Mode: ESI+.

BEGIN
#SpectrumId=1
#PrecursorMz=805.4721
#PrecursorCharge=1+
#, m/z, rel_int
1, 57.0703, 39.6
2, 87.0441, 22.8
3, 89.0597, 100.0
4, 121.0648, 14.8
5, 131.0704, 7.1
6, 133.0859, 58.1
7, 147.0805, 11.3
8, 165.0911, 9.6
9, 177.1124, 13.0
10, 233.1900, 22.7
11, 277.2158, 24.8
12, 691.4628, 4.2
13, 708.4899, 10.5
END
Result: Small ions: 133.0859 C6H13O3+, 131.0704 C6H11O3+, 121.0648 C8H9O+, 89.0597 C4H9O2+, 87.0441 C4H7O2+, 57.0703 C4H9+. Formula: undetermined. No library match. tR 360 s.

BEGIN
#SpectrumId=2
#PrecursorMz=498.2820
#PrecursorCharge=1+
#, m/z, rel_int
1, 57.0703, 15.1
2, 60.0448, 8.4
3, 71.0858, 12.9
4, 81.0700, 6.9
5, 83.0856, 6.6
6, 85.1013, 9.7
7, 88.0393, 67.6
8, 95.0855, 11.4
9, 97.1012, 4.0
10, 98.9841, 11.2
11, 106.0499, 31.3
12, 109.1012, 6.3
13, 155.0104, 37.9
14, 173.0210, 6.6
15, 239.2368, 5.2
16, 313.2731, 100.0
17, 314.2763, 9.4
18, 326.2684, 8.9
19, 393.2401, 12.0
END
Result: Tentatively the lipid LPS 16:0 (C22H44NO9P, [M+H]+). Confidence 0.61. tR 365 s.
Peak formulas, by exact mass: 57.0703 C4H9+; 60.0448 C2H6NO+; 71.0858 C5H11+; 81.0700 C6H9+; 83.0856 C6H11+; 85.1013 C6H13+; 88.0393 C3H6NO2+; 95.0855 C7H11+; 97.1012 C7H13+; 98.9841 H4O4P+; 106.0499 C3H8NO3+; 109.1012 C8H13+; 155.0104 C3H8O5P+; 173.0210 C3H10O6P+; 239.2368 C16H31O+; 313.2731 C19H37O3+; 326.2684 C19H36NO3+; 393.2401 C19H38O6P+

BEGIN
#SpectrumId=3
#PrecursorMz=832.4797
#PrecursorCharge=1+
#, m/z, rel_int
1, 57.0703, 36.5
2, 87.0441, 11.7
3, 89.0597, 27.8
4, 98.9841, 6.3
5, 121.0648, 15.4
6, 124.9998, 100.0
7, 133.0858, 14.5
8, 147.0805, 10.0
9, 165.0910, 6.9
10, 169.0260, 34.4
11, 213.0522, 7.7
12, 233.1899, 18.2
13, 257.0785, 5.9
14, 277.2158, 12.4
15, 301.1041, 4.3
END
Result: Small ions: 133.0858 C6H13O3+, 121.0648 C8H9O+, 89.0597 C4H9O2+, 87.0441 C4H7O2+, 57.0703 C4H9+. Formula: undetermined. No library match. tR 351 s.

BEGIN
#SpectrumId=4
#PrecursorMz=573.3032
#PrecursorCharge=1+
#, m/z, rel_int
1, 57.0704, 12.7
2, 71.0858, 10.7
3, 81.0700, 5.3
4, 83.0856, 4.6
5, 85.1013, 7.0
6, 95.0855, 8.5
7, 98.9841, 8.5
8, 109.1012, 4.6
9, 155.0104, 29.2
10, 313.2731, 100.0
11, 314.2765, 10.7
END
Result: Probably LPI 16:0, C25H49O12P, as [M+H]+. Confidence 0.79. tR 361 s.
Peak formulas, by exact mass: 57.0704 C4H9+; 71.0858 C5H11+; 81.0700 C6H9+; 83.0856 C6H11+; 85.1013 C6H13+; 95.0855 C7H11+; 98.9841 H4O4P+; 109.1012 C8H13+; 155.0104 C3H8O5P+; 313.2731 C19H37O3+

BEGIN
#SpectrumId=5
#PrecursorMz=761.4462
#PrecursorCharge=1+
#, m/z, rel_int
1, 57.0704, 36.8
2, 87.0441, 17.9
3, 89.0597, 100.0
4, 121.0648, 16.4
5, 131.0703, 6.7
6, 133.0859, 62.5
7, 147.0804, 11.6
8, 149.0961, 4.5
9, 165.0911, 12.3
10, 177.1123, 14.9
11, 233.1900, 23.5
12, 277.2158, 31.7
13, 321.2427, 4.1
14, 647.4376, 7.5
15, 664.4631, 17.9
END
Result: Small ions: 133.0859 C6H13O3+, 131.0703 C6H11O3+, 121.0648 C8H9O+, 89.0597 C4H9O2+, 87.0441 C4H7O2+, 57.0704 C4H9+. Formula: undetermined. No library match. tR 359 s.

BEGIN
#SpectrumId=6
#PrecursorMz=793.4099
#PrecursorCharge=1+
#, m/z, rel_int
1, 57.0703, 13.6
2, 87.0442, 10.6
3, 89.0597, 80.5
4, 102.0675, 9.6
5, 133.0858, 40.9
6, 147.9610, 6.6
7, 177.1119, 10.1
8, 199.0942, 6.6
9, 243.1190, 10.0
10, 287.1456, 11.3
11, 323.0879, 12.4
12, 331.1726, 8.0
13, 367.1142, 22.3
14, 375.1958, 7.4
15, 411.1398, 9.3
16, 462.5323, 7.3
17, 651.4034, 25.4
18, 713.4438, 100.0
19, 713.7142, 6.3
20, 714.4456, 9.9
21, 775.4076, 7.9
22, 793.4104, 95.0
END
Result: Losses from the precursor: HPO3 to 713.4438. Small ions: 133.0858 C6H13O3+, 89.0597 C4H9O2+, 87.0442 C4H7O2+, 57.0703 C4H9+. Formula: undetermined. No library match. tR 350 s.

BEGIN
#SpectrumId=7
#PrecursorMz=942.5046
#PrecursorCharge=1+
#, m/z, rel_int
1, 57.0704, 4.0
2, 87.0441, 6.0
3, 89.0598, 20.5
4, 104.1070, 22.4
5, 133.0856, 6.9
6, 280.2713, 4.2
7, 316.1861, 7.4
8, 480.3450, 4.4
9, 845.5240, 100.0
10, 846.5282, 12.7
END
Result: Small ions: 104.1070 C5H14NO+, 89.0598 C4H9O2+, 87.0441 C4H7O2+. Formula: undetermined. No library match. tR 362 s.

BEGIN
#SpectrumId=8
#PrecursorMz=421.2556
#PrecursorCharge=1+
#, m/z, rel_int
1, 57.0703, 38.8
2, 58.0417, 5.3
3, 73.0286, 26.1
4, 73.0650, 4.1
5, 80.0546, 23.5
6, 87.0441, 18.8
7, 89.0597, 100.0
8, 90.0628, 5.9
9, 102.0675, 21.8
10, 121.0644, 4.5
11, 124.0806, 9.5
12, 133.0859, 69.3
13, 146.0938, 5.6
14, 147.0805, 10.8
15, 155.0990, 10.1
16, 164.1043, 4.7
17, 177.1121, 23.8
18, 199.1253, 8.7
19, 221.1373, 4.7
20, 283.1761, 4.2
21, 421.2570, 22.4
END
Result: Ion formula probably C22H38NaO6+. Another ion of the same compound would help confirm this. Confidence 0.82. tR 351 s.
Peak formulas, by exact mass: 57.0703 C4H9+; 73.0286 C3H5O2+; 73.0650 C4H9O+; 87.0441 C4H7O2+; 121.0644 C8H9O+; 147.0805 C10H11O+; 421.2570 C22H38NaO6+ (precursor)

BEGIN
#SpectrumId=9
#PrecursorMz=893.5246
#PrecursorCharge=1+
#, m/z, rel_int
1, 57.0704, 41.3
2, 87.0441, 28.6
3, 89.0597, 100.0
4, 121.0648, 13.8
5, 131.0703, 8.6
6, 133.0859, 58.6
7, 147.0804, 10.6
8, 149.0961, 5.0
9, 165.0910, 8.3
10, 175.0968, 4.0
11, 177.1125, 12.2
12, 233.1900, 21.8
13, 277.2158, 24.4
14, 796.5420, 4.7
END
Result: Small ions: 149.0961 C10H13O+, 133.0859 C6H13O3+, 131.0703 C6H11O3+, 121.0648 C8H9O+, 89.0597 C4H9O2+, 87.0441 C4H7O2+, 57.0704 C4H9+. Formula: undetermined. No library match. tR 360 s.

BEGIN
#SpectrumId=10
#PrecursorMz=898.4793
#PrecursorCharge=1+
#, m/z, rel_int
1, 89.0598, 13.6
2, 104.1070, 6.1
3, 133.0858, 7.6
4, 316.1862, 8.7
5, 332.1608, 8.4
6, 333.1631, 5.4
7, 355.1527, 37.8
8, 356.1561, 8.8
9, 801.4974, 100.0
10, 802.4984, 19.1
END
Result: Small ions: 133.0858 C6H13O3+, 104.1070 C5H14NO+, 89.0598 C4H9O2+. Formula: undetermined. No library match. tR 362 s.

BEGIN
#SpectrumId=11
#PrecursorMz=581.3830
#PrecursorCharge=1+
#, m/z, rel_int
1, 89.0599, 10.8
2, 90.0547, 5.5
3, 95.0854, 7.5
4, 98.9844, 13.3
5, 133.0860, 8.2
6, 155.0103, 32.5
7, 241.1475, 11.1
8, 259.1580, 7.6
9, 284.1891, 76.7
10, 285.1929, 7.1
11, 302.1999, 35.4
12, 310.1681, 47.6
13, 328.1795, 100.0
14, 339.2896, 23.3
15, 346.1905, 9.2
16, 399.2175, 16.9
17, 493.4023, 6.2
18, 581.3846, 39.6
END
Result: Small ions: 133.0860 C6H13O3+, 95.0854 C7H11+, 90.0547 C3H8NO2+, 89.0599 C4H9O2+. Formula: undetermined. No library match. tR 368 s.

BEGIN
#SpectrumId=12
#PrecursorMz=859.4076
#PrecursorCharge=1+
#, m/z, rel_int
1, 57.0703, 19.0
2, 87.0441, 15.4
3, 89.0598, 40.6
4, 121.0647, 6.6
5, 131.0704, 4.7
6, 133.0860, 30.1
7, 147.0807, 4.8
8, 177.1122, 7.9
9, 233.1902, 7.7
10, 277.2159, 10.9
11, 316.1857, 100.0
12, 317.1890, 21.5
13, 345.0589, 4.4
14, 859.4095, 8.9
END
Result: Small ions: 133.0860 C6H13O3+, 121.0647 C8H9O+, 89.0598 C4H9O2+, 87.0441 C4H7O2+, 57.0703 C4H9+. Formula: undetermined. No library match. tR 362 s.

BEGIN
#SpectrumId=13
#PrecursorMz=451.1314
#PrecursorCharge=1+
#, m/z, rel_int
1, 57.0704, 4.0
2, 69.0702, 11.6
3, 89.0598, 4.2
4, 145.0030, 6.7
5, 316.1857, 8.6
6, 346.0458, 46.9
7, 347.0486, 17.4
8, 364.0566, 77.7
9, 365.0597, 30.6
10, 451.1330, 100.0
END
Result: Small ions: 89.0598 C4H9O2+, 69.0702 C5H9+, 57.0704 C4H9+. Formula: undetermined. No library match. tR 368 s.

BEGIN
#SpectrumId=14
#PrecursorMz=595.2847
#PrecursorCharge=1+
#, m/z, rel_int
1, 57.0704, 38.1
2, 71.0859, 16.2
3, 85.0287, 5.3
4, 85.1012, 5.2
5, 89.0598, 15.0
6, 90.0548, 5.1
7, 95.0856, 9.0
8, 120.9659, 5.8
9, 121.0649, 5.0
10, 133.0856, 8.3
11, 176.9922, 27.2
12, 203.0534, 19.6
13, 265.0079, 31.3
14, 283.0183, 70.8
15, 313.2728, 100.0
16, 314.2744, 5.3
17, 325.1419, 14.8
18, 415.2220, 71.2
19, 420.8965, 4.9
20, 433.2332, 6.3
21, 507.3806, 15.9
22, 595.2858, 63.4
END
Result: Probably LPI 16:0, C25H49O12P, as [M+Na]+. Confidence 0.79. tR 362 s.
Peak formulas, by exact mass: 57.0704 C4H9+; 71.0859 C5H11+; 85.0287 C4H5O2+; 85.1012 C6H13+; 89.0598 C4H9O2+; 95.0856 C7H11+; 121.0649 C8H9O+; 133.0856 C6H13O3+; 176.9922 C3H7NaO5P+; 203.0534 C6H12NaO6+; 265.0079 C6H11NaO8P+; 283.0183 C6H13NaO9P+; 313.2728 C19H37O3+; 415.2220 C19H37NaO6P+; 433.2332 C19H39NaO7P+; 595.2858 C25H49NaO12P+ (precursor)

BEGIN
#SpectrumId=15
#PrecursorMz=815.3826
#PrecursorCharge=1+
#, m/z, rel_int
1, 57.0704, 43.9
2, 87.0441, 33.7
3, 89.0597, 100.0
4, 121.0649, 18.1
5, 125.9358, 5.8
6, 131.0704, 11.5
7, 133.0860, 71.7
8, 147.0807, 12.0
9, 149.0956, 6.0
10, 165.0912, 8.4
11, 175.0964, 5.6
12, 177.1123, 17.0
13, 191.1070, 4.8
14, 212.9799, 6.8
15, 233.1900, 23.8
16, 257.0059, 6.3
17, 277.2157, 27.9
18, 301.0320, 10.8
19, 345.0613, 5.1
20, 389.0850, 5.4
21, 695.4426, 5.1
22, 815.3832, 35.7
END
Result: Small ions: 133.0860 C6H13O3+, 131.0704 C6H11O3+, 121.0649 C8H9O+, 89.0597 C4H9O2+, 87.0441 C4H7O2+, 57.0704 C4H9+. Formula: undetermined. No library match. tR 361 s.

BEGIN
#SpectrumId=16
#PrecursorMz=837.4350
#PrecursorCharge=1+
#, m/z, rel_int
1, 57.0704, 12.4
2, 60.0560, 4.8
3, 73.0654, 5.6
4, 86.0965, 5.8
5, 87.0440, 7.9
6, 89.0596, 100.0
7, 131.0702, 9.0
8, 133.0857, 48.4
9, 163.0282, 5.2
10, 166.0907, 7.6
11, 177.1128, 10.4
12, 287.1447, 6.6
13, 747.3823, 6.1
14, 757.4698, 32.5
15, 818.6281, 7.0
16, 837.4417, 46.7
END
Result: Losses from the precursor: HPO3 to 757.4698. Small ions: 131.0702 C6H11O3+, 89.0596 C4H9O2+, 87.0440 C4H7O2+, 86.0965 C5H12N+, 73.0654 C4H9O+, 57.0704 C4H9+. Formula: undetermined. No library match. tR 351 s.

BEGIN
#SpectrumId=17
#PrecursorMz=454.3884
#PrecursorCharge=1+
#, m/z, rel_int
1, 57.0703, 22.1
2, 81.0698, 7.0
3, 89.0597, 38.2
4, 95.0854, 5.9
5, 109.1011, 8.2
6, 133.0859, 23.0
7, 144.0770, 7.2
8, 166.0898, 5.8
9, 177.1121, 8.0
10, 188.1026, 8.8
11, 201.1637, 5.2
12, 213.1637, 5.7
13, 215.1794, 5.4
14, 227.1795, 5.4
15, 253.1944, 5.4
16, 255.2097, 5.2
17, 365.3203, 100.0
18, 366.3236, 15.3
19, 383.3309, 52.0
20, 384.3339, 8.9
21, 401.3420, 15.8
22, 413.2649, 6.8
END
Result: [M+NH4]+ of C27H48O4; probably 5beta-cholestane-3alpha,7alpha,12alpha,26-tetrol, CC(CO)CCCC(C)C1CCC2C3C(O)CC4CC(O)CCC4(C)C3CC(O)C12C or a near isomer. Class: Steroids and steroid derivatives. Confidence 0.83. tR 350 s.
Peak formulas, by exact mass: 57.0703 C4H9+; 81.0698 C6H9+; 95.0854 C7H11+; 109.1011 C8H13+; 201.1637 C15H21+; 213.1637 C16H21+; 215.1794 C16H23+; 227.1795 C17H23+; 365.3203 C27H41+ loss of H11NO4; 383.3309 C27H43O+ loss of H9NO3; 401.3420 C27H45O2+ loss of 2 H2O + NH3
Possible structures for C27H48O4 [M+NH4]+ (probability): Cholestane-3,7,12,25-tetrol, CC(CCCC(C)(C)O)C1CCC2C3C(O)CC4CC(O)CCC4(C)C3CC(O)C12C 11%; 5beta-cholestane-3alpha,7alpha,12alpha,26-tetrol, CC(CO)CCCC(C)C1CCC2C3C(O)CC4CC(O)CCC4(C)C3CC(O)C12C 8%; 5beta-cholestane-3alpha,7alpha,12alpha,24-tetrol, CC(C)C(O)CCC(C)C1CCC2C3C(O)CC4CC(O)CCC4(C)C3CC(O)C12C 5%; 5beta-Cholestane-3alpha,7alpha,12alpha,23-tetrol, CC(C)CC(O)CC(C)C1CCC2C3C(O)CC4CC(O)CCC4(C)C3CC(O)C12C 3%; not listed 73%

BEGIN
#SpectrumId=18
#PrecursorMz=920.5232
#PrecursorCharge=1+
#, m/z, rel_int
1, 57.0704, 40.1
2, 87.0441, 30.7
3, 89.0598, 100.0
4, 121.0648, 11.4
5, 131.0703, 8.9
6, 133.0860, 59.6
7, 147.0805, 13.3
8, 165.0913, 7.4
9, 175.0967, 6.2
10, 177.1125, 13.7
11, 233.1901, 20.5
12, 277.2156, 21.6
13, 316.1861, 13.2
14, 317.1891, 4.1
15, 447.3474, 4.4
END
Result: Small ions: 133.0860 C6H13O3+, 131.0703 C6H11O3+, 121.0648 C8H9O+, 89.0598 C4H9O2+, 87.0441 C4H7O2+, 57.0704 C4H9+. Formula: undetermined. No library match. tR 363 s.

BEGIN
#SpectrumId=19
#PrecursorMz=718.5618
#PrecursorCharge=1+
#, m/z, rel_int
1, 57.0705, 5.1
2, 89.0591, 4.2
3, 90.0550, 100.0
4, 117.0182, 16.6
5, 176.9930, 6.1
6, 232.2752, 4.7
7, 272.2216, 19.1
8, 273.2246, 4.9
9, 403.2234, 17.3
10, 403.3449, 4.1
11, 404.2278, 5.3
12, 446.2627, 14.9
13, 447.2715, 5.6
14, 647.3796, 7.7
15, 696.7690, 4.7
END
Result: Small ions: 90.0550 C3H8NO2+, 57.0705 C4H9+. Formula: undetermined. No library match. tR 366 s.

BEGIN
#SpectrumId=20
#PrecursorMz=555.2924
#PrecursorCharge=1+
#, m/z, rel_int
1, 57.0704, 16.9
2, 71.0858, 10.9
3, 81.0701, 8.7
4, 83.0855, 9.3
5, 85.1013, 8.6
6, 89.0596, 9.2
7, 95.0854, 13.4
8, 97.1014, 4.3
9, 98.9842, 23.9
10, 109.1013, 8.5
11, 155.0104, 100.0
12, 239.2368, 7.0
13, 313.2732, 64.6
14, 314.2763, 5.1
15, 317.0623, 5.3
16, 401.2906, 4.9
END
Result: Probably LPI 16:0, C25H49O12P, as [M+H-H2O]+. Confidence 0.83. tR 362 s.
Peak formulas, by exact mass: 57.0704 C4H9+; 71.0858 C5H11+; 81.0701 C6H9+; 83.0855 C6H11+; 85.1013 C6H13+; 89.0596 C4H9O2+; 95.0854 C7H11+; 97.1014 C7H13+; 98.9842 H4O4P+; 109.1013 C8H13+; 155.0104 C3H8O5P+; 239.2368 C16H31O+; 313.2732 C19H37O3+; 317.0623 C9H18O10P+; 401.2906 C22H41O6+

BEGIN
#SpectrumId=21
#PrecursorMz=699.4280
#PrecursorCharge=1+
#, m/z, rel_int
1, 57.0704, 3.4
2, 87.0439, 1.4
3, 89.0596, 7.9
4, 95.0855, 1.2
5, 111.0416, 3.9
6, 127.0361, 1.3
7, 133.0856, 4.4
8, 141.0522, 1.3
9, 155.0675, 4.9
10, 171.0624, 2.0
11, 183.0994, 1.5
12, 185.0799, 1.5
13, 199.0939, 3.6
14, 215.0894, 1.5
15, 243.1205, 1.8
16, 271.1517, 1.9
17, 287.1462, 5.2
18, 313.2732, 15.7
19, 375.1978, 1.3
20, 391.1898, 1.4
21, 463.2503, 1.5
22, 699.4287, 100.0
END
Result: Ion C35H64NaO12+, likely [M+Na]+ of C35H64O12; structure open. Another ion of the same compound would help confirm this. Confidence 0.90. tR 370 s.
Peak formulas, by exact mass: 57.0704 C4H9+; 87.0439 C4H7O2+; 89.0596 C4H9O2+; 95.0855 C7H11+; 111.0416 C4H8NaO2+; 127.0361 C4H8NaO3+; 133.0856 C6H13O3+; 141.0522 C5H10NaO3+; 155.0675 C6H12NaO3+; 171.0624 C6H12NaO4+; 183.0994 C8H16NaO3+; 185.0799 C9H13O4+; 199.0939 C8H16NaO4+; 215.0894 C8H16NaO5+; 243.1205 C10H20NaO5+; 271.1517 C12H24NaO5+; 287.1462 C12H24NaO6+; 313.2732 C19H37O3+; 375.1978 C16H32NaO8+; 463.2503 C20H40NaO10+; 699.4287 C35H64NaO12+ (precursor)

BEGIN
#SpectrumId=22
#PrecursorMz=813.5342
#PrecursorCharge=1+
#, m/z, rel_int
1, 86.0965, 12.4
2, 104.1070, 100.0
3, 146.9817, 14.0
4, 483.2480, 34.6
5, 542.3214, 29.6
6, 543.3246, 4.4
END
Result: Small ions: 104.1070 C5H14NO+, 86.0965 C5H12N+. Formula: undetermined. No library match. tR 364 s.

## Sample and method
Sample origin: Homo sapiens
Acquired on: Q Exactive
Study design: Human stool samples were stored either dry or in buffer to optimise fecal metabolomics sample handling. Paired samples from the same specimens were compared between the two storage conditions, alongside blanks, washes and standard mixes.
Sample: method: C18 RP UHPLC positive, Q Exactive; treatment: stored in buffer; material: stool
Title: Neurogerm Core buffer-stored samples.
